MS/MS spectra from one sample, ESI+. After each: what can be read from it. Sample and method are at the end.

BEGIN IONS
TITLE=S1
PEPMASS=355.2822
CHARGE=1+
81.0704 10 C6H9+
83.0861 17 C6H11+
95.0860 12 C7H11+
97.1017 17 C7H13+
109.1015 14 C8H13+
111.1171 10 C8H15+
114.0915 5
121.1014 6 C9H13+
123.1170 5 C9H15+
135.1168 8 C10H15+
149.1323 8 C11H17+
303.3044 9
308.8997 10
310.3110 6
321.3144 12
338.3415 45
339.3459 5
355.2819 100 C19H40NaO4+ precursor
END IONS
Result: Best ion formula, uncertain: C19H40NaO4+. Another ion of the same compound would help confirm this. Elutes at 5.7 min.

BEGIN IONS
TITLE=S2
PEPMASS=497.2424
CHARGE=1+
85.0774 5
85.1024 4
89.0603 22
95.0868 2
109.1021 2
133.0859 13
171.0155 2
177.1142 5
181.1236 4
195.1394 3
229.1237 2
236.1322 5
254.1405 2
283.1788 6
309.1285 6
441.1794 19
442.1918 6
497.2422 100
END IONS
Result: By mass alone: 109.1021 C8H13+, 89.0603 C4H9O2+. Often a marker: 89.0603 (polyethylene glycol unit); isomers are possible. Elutes at 5.7 min.

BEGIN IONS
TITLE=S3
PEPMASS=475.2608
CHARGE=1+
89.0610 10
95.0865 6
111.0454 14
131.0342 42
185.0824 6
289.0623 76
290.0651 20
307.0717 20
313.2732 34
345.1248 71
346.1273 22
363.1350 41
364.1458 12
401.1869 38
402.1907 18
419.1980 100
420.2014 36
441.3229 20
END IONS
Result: Losses from the precursor: C4H8 to 419.1980. By mass alone: 95.0865 C7H11+. Elutes at 5.7 min.

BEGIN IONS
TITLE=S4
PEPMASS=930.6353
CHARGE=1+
87.0446 7 C4H7O2+
89.0602 13 C4H9O2+
99.0445 4 C5H7O2+
111.0455 3
117.0926 3
133.0859 7 C6H13O3+
155.0721 3
283.2191 3
283.2629 100 C18H35O2+
284.2667 23
END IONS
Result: Best ion formula, uncertain: C46H92NO17+. Elutes at 5.8 min.
Structure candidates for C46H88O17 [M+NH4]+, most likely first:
  CCCCCCCCCCCCCCCC(=O)OCCOCCOCCOCCOCCOCCOCCOCCOCCOCCOCCOCCOC(=O)CCCCC(=O)O 18%
  none of these 82%

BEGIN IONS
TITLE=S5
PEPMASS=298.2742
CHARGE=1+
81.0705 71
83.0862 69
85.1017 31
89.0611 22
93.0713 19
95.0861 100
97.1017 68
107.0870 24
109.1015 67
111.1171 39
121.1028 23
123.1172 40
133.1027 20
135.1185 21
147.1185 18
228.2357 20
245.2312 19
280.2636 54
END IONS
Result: Losses from the precursor: H2O to 280.2636. Formula candidates: C18H36NO2+, score 0.94. Top candidate: [M+H]+ of C18H35NO2. If C18H36NO2+: fragments: 280.2636 C18H34NO+, 123.1172 C9H15+, 111.1171 C8H15+, 109.1015 C8H13+, 97.1017 C7H13+, 95.0861 C7H11+, 85.1017 C6H13+, 83.0862 C6H11+, 81.0705 C6H9+. Elutes at 5.8 min.

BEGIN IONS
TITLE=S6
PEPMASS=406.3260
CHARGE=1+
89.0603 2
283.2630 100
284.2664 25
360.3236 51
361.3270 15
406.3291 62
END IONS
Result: Formula candidates: C20H44N3O5+, score 0.26. Elutes at 5.9 min.

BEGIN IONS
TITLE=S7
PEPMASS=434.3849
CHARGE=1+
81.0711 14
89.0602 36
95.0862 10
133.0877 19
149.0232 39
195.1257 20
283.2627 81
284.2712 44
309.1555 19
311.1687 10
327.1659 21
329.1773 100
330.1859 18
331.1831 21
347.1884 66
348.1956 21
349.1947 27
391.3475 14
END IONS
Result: By mass alone: 95.0862 C7H11+, 89.0602 C4H9O2+. Often a marker: 89.0602 (polyethylene glycol unit); isomers are possible. Elutes at 5.9 min.

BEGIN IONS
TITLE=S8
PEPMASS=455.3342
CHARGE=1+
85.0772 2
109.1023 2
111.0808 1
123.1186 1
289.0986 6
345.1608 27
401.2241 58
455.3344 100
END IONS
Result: Composition C24H48NaO6+; not identified further. Another ion of the same compound would help confirm this. Elutes at 5.9 min.

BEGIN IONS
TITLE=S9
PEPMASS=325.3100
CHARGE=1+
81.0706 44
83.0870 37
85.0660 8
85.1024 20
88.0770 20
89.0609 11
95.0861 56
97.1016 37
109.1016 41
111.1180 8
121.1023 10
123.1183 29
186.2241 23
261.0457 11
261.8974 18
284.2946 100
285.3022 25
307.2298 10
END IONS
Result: By mass alone: 109.1016 C8H13+, 97.1016 C7H13+, 95.0861 C7H11+, 81.0706 C6H9+. Elutes at 5.9 min.

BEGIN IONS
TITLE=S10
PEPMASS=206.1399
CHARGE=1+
83.0610 22 C4H7N2+ (loss of C6H9N3)
97.0767 12 C5H9N2+ (loss of C5H7N3)
110.0717 15 C5H8N3+ (loss of C5H8N2)
112.0872 15 C5H10N3+ (loss of C5H6N2)
115.9643 28
122.0715 17 C6H8N3+ (loss of C4H8N2)
124.0871 30 C6H10N3+ (loss of C4H6N2)
133.9750 13
137.0821 22 C6H9N4+ (loss of C4H7N)
148.0870 30 C8H10N3+ (loss of C2H6N2)
161.0821 16 C8H9N4+ (loss of C2H7N)
163.0976 21 C8H11N4+ (loss of C2H5N)
164.0953 22
165.0773 12
165.1135 100 C8H13N4+ (loss of C2H3N)
166.0970 20
189.1137 13 C10H13N4+ (loss of NH3)
206.1400 34 C10H16N5+ precursor
END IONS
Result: Best ion formula, uncertain: C10H16N5+. Elutes at 5.9 min.

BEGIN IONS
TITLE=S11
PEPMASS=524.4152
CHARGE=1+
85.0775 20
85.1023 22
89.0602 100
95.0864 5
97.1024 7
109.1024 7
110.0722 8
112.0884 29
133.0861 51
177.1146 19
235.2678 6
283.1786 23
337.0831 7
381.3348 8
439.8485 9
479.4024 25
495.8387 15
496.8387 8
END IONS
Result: By mass alone: 133.0861 C6H13O3+, 95.0864 C7H11+, 89.0602 C4H9O2+. Often a marker: 133.0861 (polyethylene glycol unit), 89.0602 (polyethylene glycol unit); isomers are possible. Formula candidates: C27H58NO8+, score 0.17. Elutes at 5.9 min.

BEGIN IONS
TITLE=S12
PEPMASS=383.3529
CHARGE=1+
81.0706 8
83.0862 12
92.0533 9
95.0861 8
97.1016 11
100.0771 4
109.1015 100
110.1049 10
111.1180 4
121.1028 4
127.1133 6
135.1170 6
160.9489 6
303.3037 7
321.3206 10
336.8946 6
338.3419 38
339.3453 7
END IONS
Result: By mass alone: 135.1170 C10H15+, 109.1015 C8H13+, 97.1016 C7H13+, 95.0861 C7H11+, 83.0862 C6H11+, 81.0706 C6H9+. Elutes at 5.9 min.

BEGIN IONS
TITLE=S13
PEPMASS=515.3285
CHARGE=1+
85.0767 20
89.0606 3
103.0879 3
197.0390 13
291.0779 50 C15H16O4P+
292.0869 10
310.8643 2
347.1405 62 C19H24O4P+ (loss of C12H24)
348.1437 17
387.2137 3
392.3797 3
403.2029 100 C23H32O4P+ (loss of C8H16)
404.2066 31
405.2144 2
440.9832 2
459.2654 45 C27H40O4P+ (loss of C4H8)
460.2711 16
461.2804 3
END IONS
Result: Likely formula C31H47O4P ([M+H]+, ion C31H48O4P+). Elutes at 6.0 min.
Structure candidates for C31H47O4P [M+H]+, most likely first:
  CC(=O)CP(=O)(Oc1ccc(C(C)(C)C)cc1C(C)(C)C)Oc1ccc(C(C)(C)C)cc1C(C)(C)C (in silico) 6%
  CC(C)(C)c1cc2c(c(C(C)(C)C)c1)OP(=O)(O)Oc1c(cc(C(C)(C)C)cc1C(C)(C)C)CCC2 6%
  none of these 88%

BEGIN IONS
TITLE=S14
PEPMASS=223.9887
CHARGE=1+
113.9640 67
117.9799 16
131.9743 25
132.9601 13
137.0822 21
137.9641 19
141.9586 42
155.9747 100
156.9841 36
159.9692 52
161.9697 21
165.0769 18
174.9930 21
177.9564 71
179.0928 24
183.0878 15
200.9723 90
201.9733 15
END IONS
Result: Likely inorganic or metal-containing ion. Elutes at 6.0 min.

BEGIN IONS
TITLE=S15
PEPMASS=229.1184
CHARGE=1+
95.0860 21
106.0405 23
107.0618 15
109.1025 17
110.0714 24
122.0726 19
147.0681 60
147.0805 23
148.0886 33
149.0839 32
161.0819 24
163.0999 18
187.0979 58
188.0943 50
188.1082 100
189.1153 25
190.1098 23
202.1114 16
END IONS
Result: By mass alone: 110.0714 C5H8N3+, 106.0405 C5H4N3+, 95.0860 C7H11+. Often a marker: 110.0714 (histidine immonium); isomers are possible. Elutes at 6.0 min.

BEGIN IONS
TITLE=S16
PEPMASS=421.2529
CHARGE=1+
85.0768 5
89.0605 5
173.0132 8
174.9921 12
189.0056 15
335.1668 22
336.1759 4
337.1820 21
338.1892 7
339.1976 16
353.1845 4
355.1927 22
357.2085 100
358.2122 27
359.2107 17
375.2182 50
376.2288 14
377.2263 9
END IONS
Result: By mass alone: 89.0605 C4H9O2+, 85.0768 C4H9N2+. Elutes at 6.0 min.

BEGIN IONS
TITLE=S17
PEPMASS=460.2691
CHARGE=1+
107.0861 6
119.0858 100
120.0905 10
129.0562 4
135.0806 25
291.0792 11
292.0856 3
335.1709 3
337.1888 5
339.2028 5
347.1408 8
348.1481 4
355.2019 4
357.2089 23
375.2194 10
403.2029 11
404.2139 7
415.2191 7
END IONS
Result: By mass alone: 135.0806 C9H11O+, 119.0858 C9H11+, 107.0861 C8H11+. Elutes at 6.0 min.

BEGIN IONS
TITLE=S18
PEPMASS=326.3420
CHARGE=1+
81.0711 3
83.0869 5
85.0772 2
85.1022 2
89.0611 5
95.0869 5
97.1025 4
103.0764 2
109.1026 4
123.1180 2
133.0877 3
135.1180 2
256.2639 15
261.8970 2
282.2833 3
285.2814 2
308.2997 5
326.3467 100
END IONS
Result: Not annotated. Elutes at 6.1 min.

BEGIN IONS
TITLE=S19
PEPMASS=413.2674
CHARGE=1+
81.0713 13
83.0868 6
85.0769 7
85.1023 4
95.0867 14 C7H11+
97.1026 13
107.0868 4
109.1026 11
111.1177 4 C8H15+
119.0858 100 C9H11+
123.1174 4
135.0812 6 C9H11O+
137.1341 4
301.1463 11
331.3404 4
349.3509 4
366.3792 18
367.3797 9
END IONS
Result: Best ion formula, uncertain: C24H38NaO4+. The call may need more than this one scan. Elutes at 6.1 min.

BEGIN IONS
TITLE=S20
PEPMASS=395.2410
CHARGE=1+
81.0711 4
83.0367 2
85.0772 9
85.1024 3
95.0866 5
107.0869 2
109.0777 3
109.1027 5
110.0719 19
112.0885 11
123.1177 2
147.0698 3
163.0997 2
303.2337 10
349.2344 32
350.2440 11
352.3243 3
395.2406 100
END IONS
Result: By mass alone: 123.1177 C9H15+, 110.0719 C5H8N3+. Often a marker: 110.0719 (histidine immonium); isomers are possible. Elutes at 6.1 min.

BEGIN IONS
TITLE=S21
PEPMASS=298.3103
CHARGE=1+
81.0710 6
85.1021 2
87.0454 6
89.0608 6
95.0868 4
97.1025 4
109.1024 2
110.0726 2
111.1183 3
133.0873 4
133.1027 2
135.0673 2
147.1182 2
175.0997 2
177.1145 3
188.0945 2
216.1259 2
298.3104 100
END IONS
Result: Best ion formula, uncertain: C19H40NO+. Elutes at 6.2 min.

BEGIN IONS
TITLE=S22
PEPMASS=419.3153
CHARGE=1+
85.1018 49 C6H13+
103.0890 2
138.9510 3
149.0234 100 C8H5O3+
150.0280 7
182.0184 3
335.1692 4
337.1851 4
339.2022 4
355.1981 13
357.2085 43
357.2503 3
375.2182 22
END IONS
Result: [M+H]+ of C26H42O4; a weak lead is Diisononyl phthalate, CC(C)CCCCCCOC(=O)c1ccccc1C(=O)OCCCCCCC(C)C or something close to it. Elutes at 6.3 min.
Structure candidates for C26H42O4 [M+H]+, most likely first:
  Diisononyl phthalate, CC(C)CCCCCCOC(=O)c1ccccc1C(=O)OCCCCCCC(C)C 56%
  Dinonyl phthalate, CCCCCCCCCOC(=O)c1ccccc1C(=O)OCCCCCCCCC 4%
  none of these 40%

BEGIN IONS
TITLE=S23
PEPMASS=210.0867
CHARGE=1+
83.0617 4
86.0607 5 C4H8NO+ (loss of C5H4N2O2)
97.0765 6 C5H9N2+ (loss of C4H3NO3)
98.0726 4
109.0775 4
110.0716 11 C5H8N3+ (loss of C4H4O3)
111.0919 7 C6H11N2+ (loss of C3HNO3)
112.0874 6 C5H10N3+ (loss of C4H2O3)
122.0716 9 C6H8N3+ (loss of C3H4O3)
123.0932 4
124.0872 11 C6H10N3+ (loss of C3H2O3)
126.0678 4
138.1041 4
150.0662 29 C7H8N3O+ (loss of C2H4O2)
163.0979 5
165.1136 9
168.0767 100 C7H10N3O2+ (loss of C2H2O)
169.0814 10
END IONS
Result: Best ion formula, uncertain: C9H12N3O3+. Elutes at 6.4 min.

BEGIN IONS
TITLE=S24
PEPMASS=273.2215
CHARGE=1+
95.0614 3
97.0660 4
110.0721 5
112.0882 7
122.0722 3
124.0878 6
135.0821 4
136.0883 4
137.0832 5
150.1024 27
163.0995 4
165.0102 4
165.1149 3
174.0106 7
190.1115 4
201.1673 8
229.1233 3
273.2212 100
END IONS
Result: No annotation. Elutes at 6.5 min.

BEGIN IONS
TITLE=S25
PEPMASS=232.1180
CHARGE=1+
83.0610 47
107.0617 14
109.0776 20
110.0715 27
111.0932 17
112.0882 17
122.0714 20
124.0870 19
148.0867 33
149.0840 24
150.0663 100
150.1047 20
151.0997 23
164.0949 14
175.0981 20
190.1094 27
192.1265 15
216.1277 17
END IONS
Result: By mass alone: 148.0867 C8H10N3+, 124.0870 C6H10N3+, 122.0714 C6H8N3+, 110.0715 C5H8N3+, 83.0610 C4H7N2+. Often a marker: 110.0715 (histidine immonium); isomers are possible. Elutes at 6.6 min.

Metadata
Source given for the study: environmental samples
MS platform: Q Exactive
Preparation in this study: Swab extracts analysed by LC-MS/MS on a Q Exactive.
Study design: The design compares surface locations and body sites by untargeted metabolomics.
Sample: area: Driver; material: car surface swab
Title: MS Human habitat Group 3
